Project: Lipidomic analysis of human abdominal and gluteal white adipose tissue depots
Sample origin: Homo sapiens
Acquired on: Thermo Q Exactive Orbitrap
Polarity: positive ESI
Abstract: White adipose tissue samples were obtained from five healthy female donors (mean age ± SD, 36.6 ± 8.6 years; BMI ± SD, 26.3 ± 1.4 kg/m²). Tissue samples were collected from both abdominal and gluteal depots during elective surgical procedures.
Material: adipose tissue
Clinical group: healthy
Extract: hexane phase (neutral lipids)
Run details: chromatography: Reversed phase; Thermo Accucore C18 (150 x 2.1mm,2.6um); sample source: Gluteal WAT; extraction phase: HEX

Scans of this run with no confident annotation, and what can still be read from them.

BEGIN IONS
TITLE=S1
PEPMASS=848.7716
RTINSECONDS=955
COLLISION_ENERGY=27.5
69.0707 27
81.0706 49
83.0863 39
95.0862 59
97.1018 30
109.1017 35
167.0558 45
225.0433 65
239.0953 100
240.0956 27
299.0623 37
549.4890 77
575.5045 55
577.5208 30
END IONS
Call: Ion formula C53H102NO6+; adduct and structure open. The spectrum may be mixed.
Peaks:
m/z 577.5208 C37H69O4+
m/z 575.5045 C37H67O4+
m/z 549.4890 C35H65O4+
m/z 167.0558 C5H11O6+
m/z 109.1017 C8H13+
m/z 97.1018 C7H13+
m/z 95.0862 C7H11+
m/z 83.0863 C6H11+
m/z 81.0706 C6H9+
m/z 69.0707 C5H9+

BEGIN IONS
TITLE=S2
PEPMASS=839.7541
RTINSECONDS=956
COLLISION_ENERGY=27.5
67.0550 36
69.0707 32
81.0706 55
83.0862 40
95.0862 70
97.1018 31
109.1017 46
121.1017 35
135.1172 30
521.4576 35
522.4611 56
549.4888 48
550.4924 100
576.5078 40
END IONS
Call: Ion formula C51H100NO7+; adduct and structure open. Class: Glycerolipids. What was isolated is the M+1 isotope of that ion.

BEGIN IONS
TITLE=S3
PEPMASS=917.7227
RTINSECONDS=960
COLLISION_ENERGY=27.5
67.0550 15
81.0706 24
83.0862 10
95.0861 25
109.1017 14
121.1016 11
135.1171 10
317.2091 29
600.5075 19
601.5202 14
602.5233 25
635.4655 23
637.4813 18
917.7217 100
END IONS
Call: Ion formula probably C57H98NaO7+. The spectrum may be mixed.
Peaks:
m/z 917.7217 C57H98NaO7+ (precursor)
m/z 637.4813 C39H66NaO5+
m/z 635.4655 C39H64NaO5+
m/z 317.2091 C18H30NaO3+
m/z 109.1017 C8H13+
m/z 95.0861 C7H11+
m/z 83.0862 C6H11+
m/z 81.0706 C6H9+
m/z 67.0550 C5H7+
